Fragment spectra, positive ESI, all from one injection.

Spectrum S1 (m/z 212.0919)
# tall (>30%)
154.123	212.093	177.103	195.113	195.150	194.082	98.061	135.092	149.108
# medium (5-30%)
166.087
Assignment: Tentative composition C10H14NO4+. Retention time: 3.5 min.

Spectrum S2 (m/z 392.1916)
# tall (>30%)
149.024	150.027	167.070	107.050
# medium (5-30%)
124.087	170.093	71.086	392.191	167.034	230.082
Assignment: By mass alone: 170.093 C7H12N3O2+, 167.034 C8H7O4+, 149.024 C8H5O3+, 124.087 C6H10N3+, 107.050 C7H7O+. Often a marker: 149.024 (phthalate); isomers are possible. Retention time: 3.5 min.

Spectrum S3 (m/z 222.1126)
# tall (>30%)
176.107 [C11H14NO+ (CH2O2 lost)]
# medium (5-30%)
158.097 [C11H12N+ (CH2O2 + H2O lost)]	177.111	119.073 [C8H9N+•]	107.050 [C7H7O+]	222.113 [precursor]
# short (<5%)
159.100	91.055 [C7H7+]	120.082	103.055
Assignment: [M+H]+ of C12H15NO3; best candidate, uncertain: 2-(2-oxopropylamino)-3-phenylpropanoic acid, CC(=O)CNC(Cc1ccccc1)C(=O)O. Retention time: 3.4 min.
Possible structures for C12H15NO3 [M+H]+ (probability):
2-(2-oxopropylamino)-3-phenylpropanoic acid, CC(=O)CNC(Cc1ccccc1)C(=O)O 53%
something else 47%

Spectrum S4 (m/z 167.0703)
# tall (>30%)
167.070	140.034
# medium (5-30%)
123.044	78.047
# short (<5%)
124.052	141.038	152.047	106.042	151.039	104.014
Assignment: C9H11O3+; most likely C9H10O3 as [M+H]+. No structure assigned. Retention time: 3.4 min.

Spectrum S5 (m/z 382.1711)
# tall (>30%)
220.118 [C9H18NO5+]	90.056 [C3H8NO2+]	70.066 [C4H8N+]	86.097 [C5H12N+]
# medium (5-30%)
107.050 [C7H7O+]	84.081 [C5H10N+]	202.108 [C9H16NO4+]	116.035 [C4H6NO3+]	276.156	156.077
Assignment: C15H28NO10+; most likely C15H27NO10 as [M+H]+. No structure assigned. Retention time: 3.5 min.

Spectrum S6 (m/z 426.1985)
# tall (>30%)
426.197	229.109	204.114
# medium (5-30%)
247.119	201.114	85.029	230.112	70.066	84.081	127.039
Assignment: By mass alone: 127.039 C6H7O3+, 85.029 C4H5O2+, 84.081 C5H10N+, 70.066 C4H8N+. Often a marker: 84.081 (lysine or pipecolate immonium), 70.066 (proline immonium); isomers are possible. Retention time: 3.5 min.

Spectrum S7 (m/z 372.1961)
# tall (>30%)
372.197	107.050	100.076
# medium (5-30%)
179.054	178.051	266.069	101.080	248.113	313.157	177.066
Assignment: By mass alone: 107.050 C7H7O+, 100.076 C5H10NO+. Ranked ion formulas (unconfirmed): C25H26NO2+ (score 0.41, explains 32%). Retention time: 3.6 min.

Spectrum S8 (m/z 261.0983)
# tall (>30%)
160.087 [C9H10N3+]	261.099 [precursor]	216.077 [C11H10N3O2+ (CH3NO lost)]
# medium (5-30%)
233.104 [C11H13N4O2+ (CO lost)]	137.060 [C8H9O2+]	161.091	126.055 [C6H8NO2+]	217.080
# short (<5%)
198.066 [C11H8N3O+ (CH5NO2 lost)]	107.050
Assignment: C12H13N4O3+; most likely C12H12N4O3 as [M+H]+. No structure assigned. Retention time: 3.3 min.

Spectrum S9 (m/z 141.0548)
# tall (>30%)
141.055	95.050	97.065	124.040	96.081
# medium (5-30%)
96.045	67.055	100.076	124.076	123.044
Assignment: C7H9O3+; most likely C7H8O3 as [M+H]+. No structure assigned. Retention time: 3.4 min.

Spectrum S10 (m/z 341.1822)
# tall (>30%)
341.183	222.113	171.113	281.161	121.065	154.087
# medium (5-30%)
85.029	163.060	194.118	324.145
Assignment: Neutral losses: C2H4O2 to 281.161. By mass alone: 171.113 C8H15N2O2+, 163.060 C6H11O5+, 154.087 C8H12NO2+, 121.065 C8H9O+, 85.029 C4H5O2+. Often a marker: 163.060 (hexose oxonium); isomers are possible. Ranked ion formulas (unconfirmed): C15H25N4O5+ (score 0.50, explains 85%). Retention time: 3.5 min.

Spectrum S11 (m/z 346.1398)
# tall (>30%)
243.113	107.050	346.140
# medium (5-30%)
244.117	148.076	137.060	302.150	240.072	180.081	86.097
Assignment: Ranked ion formulas (unconfirmed): C17H20N3O5+ (score 0.67, explains 66%). If right, neutral C17H19N3O5, [M+H]+. Under C17H20N3O5+: assigned ions: 243.113 C14H15N2O2+, 180.081 C13H10N+, 148.076 C9H10NO+, 137.060 C8H9O2+, 107.050 C7H7O+, 86.097 C5H12N+. Retention time: 3.6 min.

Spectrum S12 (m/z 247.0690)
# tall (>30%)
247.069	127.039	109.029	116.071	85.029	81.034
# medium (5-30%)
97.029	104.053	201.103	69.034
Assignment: By mass alone: 127.039 C6H7O3+, 116.071 C5H10NO2+, 109.029 C6H5O2+, 97.029 C5H5O2+, 85.029 C4H5O2+, 81.034 C5H5O+, 69.034 C4H5O+. Ranked ion formulas (unconfirmed): C5H16N2O7P+ (score 0.13, explains 66%). Retention time: 3.3 min.

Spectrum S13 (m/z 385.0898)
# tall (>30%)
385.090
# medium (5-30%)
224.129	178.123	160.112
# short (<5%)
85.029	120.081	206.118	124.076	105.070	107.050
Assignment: By mass alone: 124.076 C7H10NO+, 120.081 C8H10N+, 105.070 C8H9+, 85.029 C4H5O2+. Often a marker: 120.081 (phenylalanine immonium); isomers are possible. Retention time: 3.4 min.

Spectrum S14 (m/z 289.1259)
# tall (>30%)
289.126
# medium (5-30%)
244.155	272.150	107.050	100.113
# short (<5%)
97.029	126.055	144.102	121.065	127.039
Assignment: By mass alone: 144.102 C7H14NO2+, 126.055 C6H8NO2+, 121.065 C8H9O+, 107.050 C7H7O+, 100.113 C6H14N+, 97.029 C5H5O2+. Retention time: 3.3 min.

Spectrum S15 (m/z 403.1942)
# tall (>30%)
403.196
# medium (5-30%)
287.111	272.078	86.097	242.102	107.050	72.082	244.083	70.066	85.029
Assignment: By mass alone: 107.050 C7H7O+, 86.097 C5H12N+, 85.029 C4H5O2+, 72.082 C4H10N+, 70.066 C4H8N+. Often a marker: 86.097 (leucine or isoleucine immonium), 70.066 (proline immonium); isomers are possible. Retention time: 3.6 min.

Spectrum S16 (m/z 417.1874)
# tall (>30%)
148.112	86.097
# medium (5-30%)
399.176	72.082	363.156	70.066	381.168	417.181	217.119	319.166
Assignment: Neutral losses: 2 H2O to 381.168, 3 H2O to 363.156. Ranked ion formulas (unconfirmed): C18H29N2O9+ (score 0.86, explains 73%). If right, neutral C18H28N2O9, [M+H]+. Under C18H29N2O9+: peaks explained: 381.168 C18H25N2O7+, 363.156 C18H23N2O6+, 319.166 C17H23N2O4+, 217.119 C9H17N2O4+, 148.112 C10H14N+, 86.097 C5H12N+, 72.082 C4H10N+, 70.066 C4H8N+. Retention time: 3.4 min.

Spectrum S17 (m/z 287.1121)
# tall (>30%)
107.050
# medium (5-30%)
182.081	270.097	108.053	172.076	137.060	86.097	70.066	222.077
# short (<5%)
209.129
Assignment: Neutral losses: C6H12O6 to 107.050. By mass alone: 107.050 C7H7O+, 86.097 C5H12N+. Retention time: 3.4 min.

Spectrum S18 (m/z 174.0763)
# tall (>30%)
156.012	174.077 [precursor]	98.985	128.071 [C6H10NO2+ (CH2O2 lost)]
# medium (5-30%)
110.061 [C6H8NO+ (CH2O2 + H2O lost)]	87.045 [C4H7O2+ (C3H5NO2 lost)]	70.066 [C4H8N+]	58.066 [C3H8N+]	84.081 [C5H10N+ (C2H2O4 lost)]	156.102
Assignment: C7H12NO4+; most likely C7H11NO4 as [M+H]+. No structure assigned. Retention time: 3.5 min.

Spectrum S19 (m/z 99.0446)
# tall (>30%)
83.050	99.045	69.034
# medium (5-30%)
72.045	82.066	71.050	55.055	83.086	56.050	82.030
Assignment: C5H7O2+; most likely C5H6O2 as [M+H]+. No structure assigned. Retention time: 3.5 min.

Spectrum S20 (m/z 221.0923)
# tall (>30%)
221.093 [precursor]	175.087 [C10H11N2O+ (CH2O2 lost)]	176.107	107.050 [C7H7O+]
# medium (5-30%)
116.107	204.066 [C11H10NO3+ (NH3 lost)]	203.082 [C11H11N2O2+ (H2O lost)]	194.082 [C10H12NO3+ (HCN lost)]	106.066 [C7H8N+]	134.060 [C8H8NO+ (C3H5NO2 lost)]
Assignment: C11H13N2O3+; most likely C11H12N2O3 as [M+H]+. No structure assigned. Retention time: 3.4 min.

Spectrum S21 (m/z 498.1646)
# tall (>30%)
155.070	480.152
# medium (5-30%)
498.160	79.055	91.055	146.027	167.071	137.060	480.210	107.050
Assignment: By mass alone: 167.071 C9H11O3+, 155.070 C8H11O3+, 107.050 C7H7O+, 91.055 C7H7+, 79.055 C6H7+. Often a marker: 91.055 (benzyl or tropylium); isomers are possible. Retention time: 3.3 min.

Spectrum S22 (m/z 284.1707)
# tall (>30%)
101.060 [C5H9O2+]	81.034 [C5H5O+]	73.066 [C4H9O+]	87.081 [C5H11O+]	181.086 [C10H13O3+]	70.066	208.061	213.040	85.029 [C4H5O2+]	127.039 [C6H7O3+]
Assignment: Tentative composition C11H26NO7+. Retention time: 3.3 min.

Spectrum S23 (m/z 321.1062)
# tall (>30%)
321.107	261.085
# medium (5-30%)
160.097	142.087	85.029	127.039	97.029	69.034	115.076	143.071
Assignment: Neutral losses: C2H4O2 to 261.085. By mass alone: 160.097 C7H14NO3+, 143.071 C7H11O3+, 142.087 C7H12NO2+, 127.039 C6H7O3+, 115.076 C6H11O2+, 97.029 C5H5O2+, 85.029 C4H5O2+, 69.034 C4H5O+. Ranked ion formulas (unconfirmed): C13H18N2NaO6+ (score 0.10, explains 84%). Retention time: 3.4 min.

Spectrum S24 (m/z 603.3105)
# tall (>30%)
86.097 [C5H12N+]	603.310 [precursor]	101.071 [C4H9N2O+]	84.045 [C4H6NO+]	457.241
# medium (5-30%)
129.066 [C5H9N2O2+]	275.135 [C8H17N7O4+•]	173.129 [C8H17N2O2+]	257.125	198.087 [C8H12N3O3+]
Assignment: Tentative composition C24H43N8O10+. Retention time: 3.4 min.

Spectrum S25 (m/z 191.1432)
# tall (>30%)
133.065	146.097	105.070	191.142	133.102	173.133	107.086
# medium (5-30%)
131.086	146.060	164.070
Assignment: Neutral losses: H2O to 173.133. By mass alone: 133.102 C10H13+, 131.086 C10H11+, 107.086 C8H11+, 105.070 C8H9+. Retention time: 3.3 min.

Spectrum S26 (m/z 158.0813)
# tall (>30%)
112.076 [C6H10NO+ (CH2O2 lost)]	158.081 [precursor]	69.034 [C4H5O+ (C3H7NO2 lost)]	131.086
# medium (5-30%)
144.057	97.066 [C6H9O+ (CH3NO2 lost)]	70.066 [C4H8N+ (C3H4O3 lost)]	113.060 [C6H9O2+ (CH3NO lost)]	72.045 [C3H6NO+ (C4H6O2 lost)]	98.061 [C5H8NO+ (C2H4O2 lost)]
Assignment: C7H12NO3+; most likely C7H11NO3 as [M+H]+. No structure assigned. Retention time: 3.4 min.
Possible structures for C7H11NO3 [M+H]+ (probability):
2-amino-5-methyl-4-oxohex-5-enoic acid, C=C(C)C(=O)CC(N)C(=O)O 7%
2-amino-4-oxohept-5-enoic acid, CC=CC(=O)CC(N)C(=O)O 5%
something else 88%

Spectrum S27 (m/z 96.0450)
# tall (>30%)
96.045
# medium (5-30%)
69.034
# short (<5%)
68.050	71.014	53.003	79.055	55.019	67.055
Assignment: Neutral losses: HCN to 69.034, CO to 68.050. Retention time: 3.5 min.

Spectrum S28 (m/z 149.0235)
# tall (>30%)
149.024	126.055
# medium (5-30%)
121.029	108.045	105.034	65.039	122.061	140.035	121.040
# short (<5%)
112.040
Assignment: Composition C8H5O3+; not identified further. A better scan would help confirm this. Retention time: 3.5 min.

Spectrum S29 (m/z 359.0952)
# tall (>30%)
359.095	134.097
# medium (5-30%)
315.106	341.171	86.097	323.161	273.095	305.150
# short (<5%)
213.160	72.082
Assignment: Neutral losses: CO2 to 315.106, C3H2O3 to 273.095. By mass alone: 134.097 C9H12N+, 86.097 C5H12N+. Often a marker: 86.097 (leucine or isoleucine immonium); isomers are possible. Retention time: 3.4 min.

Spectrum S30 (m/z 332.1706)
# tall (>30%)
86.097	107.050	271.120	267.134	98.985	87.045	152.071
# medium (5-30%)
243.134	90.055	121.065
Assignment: By mass alone: 152.071 C8H10NO2+, 121.065 C8H9O+, 107.050 C7H7O+, 90.055 C3H8NO2+, 87.045 C4H7O2+, 86.097 C5H12N+. Often a marker: 86.097 (leucine or isoleucine immonium); isomers are possible. Retention time: 3.3 min.

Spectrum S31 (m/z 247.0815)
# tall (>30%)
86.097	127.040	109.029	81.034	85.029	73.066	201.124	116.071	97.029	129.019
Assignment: Neutral losses: C6H10O5 to 85.029. By mass alone: 129.019 C5H5O4+, 127.040 C6H7O3+, 116.071 C5H10NO2+, 109.029 C6H5O2+, 97.029 C5H5O2+, 85.029 C4H5O2+, 81.034 C5H5O+. Retention time: 3.6 min.

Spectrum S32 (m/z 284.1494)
# tall (>30%)
105.070 [C8H9+]	266.139 [C14H20NO4+ (H2O lost)]
# medium (5-30%)
284.149 [precursor]	267.142	106.074	211.060 [C10H11O5+ (C4H11N lost)]	176.107 [C11H14NO+]	101.060 [C5H9O2+]	81.034 [C5H5O+]	73.066 [C4H9O+]
Assignment: Tentatively 3,4,5,6-tetrahydroxy-2-(2-phenylethylamino)hexanal, O=CC(NCCc1ccccc1)C(O)C(O)C(O)CO or a related isomer (C14H21NO5, [M+H]+). Retention time: 3.4 min.
Possible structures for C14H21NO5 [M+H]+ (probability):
3,4,5,6-tetrahydroxy-2-(2-phenylethylamino)hexanal, O=CC(NCCc1ccccc1)C(O)C(O)C(O)CO 10%
OCC1OC(O)C(NCCc2ccccc2)C(O)C1O (in silico) 4%
something else 86%

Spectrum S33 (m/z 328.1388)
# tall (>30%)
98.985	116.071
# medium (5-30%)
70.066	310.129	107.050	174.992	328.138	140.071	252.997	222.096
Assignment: Neutral losses: H2O to 310.129. By mass alone: 140.071 C7H10NO2+, 116.071 C5H10NO2+, 107.050 C7H7O+, 70.066 C4H8N+. Often a marker: 70.066 (proline immonium); isomers are possible. Retention time: 3.3 min.

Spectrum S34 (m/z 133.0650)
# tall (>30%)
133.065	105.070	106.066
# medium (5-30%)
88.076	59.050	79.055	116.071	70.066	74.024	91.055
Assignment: Neutral losses: CO to 105.070, C2H2O to 91.055. By mass alone: 105.070 C8H9+, 91.055 C7H7+, 79.055 C6H7+. Often a marker: 91.055 (benzyl or tropylium); isomers are possible. Retention time: 3.3 min.

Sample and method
Sample origin: Cyrtopodium glutiniferum
Instrument: Q Exactive Plus
Preparation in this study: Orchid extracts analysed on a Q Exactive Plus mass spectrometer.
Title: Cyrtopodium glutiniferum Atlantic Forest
